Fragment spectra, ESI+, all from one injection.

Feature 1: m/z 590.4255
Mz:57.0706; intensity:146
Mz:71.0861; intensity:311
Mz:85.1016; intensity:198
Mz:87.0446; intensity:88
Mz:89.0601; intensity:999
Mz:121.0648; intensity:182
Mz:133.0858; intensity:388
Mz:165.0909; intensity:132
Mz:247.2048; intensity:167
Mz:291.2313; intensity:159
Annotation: Tentatively CCCCCCCCCc1ccc(OCCOCCOCCOCCOCCOCCOCCOCCO)cc1 or a related isomer (C31H56O9, [M+NH4]+). Class: Phenol ethers. tR 50.9 min.
Peak formulas, by exact mass: 57.0706 C4H9+; 71.0861 C5H11+; 85.1016 C6H13+; 87.0446 C4H7O2+; 121.0648 C8H9O+; 165.0909 C10H13O2+; 291.2313 C19H31O2+
Candidates for C31H56O9 [M+NH4]+, with the chance of each: 0.42 CCCCCCCCCc1ccc(OCCOCCOCCOCCOCCOCCOCCOCCO)cc1; 0.07 CCCCCCC(C)(C)c1ccc(OCCOCCOCCOCCOCCOCCOCCOCCO)cc1; 0.03 CCC(C)CCC(CC)c1ccc(OCCOCCOCCOCCOCCOCCOCCOCCO)cc1; 0.48 none of these

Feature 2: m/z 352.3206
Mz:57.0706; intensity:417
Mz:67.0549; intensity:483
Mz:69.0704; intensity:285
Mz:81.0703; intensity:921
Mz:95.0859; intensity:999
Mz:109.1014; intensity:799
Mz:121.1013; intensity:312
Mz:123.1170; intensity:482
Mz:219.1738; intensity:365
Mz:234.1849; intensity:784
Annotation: C22H42NO2+; most likely C22H38O2 as [M+NH4]+. No structure assigned. tR 51.0 min.
Peak formulas, by exact mass: 57.0706 C4H9+; 67.0549 C5H7+; 69.0704 C5H9+; 81.0703 C6H9+; 95.0859 C7H11+; 109.1014 C8H13+; 121.1013 C9H13+; 123.1170 C9H15+

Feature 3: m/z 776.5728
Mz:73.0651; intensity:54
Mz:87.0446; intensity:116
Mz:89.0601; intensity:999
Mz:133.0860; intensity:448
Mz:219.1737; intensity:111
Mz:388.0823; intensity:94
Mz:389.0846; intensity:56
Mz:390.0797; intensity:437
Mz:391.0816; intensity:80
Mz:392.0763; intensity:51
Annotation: C38H82NO14+; most likely C38H78O14 as [M+NH4]+. No structure assigned. tR 50.8 min.
Peak formulas, by exact mass: 73.0651 C4H9O+; 87.0446 C4H7O2+; 89.0601 C4H9O2+; 133.0860 C6H13O3+; 219.1737 C15H23O+
Candidates for C38H78O14 [M+NH4]+, with the chance of each: 0.29 CCCCCCCCCCCCOCCOCCOCCOCCOCCOCCOCCOCCOCCOCCOCCOCCOCCO; 0.71 none of these

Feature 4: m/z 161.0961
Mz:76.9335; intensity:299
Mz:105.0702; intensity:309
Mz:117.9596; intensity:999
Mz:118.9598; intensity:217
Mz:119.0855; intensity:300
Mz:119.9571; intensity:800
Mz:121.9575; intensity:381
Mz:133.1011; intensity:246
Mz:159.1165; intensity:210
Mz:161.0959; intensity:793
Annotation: Best ion formula, uncertain: C11H13O+. The call may need more than this one scan. Much of the strong signal is not assigned to this ion. tR 51.0 min.

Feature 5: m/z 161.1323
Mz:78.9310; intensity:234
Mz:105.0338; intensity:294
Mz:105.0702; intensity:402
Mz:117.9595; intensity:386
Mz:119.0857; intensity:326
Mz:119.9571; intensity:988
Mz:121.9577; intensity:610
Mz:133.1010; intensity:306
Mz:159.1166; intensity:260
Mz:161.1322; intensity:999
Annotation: The ion is C12H17+. Possibly formed in the source. Much of the strong signal is not assigned to this ion. tR 51.0 min.

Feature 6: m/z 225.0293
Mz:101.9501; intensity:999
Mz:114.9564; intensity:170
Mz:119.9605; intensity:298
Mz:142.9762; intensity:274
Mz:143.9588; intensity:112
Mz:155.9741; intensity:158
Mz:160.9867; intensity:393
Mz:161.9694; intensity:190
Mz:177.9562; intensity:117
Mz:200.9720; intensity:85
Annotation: Reads as inorganic or metal-containing ion. tR 51.0 min.

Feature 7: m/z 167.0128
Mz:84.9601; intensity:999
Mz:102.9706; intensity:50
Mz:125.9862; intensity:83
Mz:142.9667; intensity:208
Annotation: Reads as inorganic or metal-containing ion. tR 51.0 min.

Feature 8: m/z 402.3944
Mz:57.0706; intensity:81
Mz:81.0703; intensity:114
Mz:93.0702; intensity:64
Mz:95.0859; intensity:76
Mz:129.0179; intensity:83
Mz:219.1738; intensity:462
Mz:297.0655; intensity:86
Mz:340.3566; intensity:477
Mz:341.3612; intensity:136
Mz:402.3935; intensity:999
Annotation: Best ion formula, uncertain: C24H52NO3+. tR 50.9 min.

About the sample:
Species: Nelumbo nucifera
Mass spectrometer: Q Exactive
Study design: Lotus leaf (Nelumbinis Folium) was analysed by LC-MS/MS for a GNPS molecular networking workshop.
Material: leaf
Method: Q Exactive
Project: Workshop molecular network
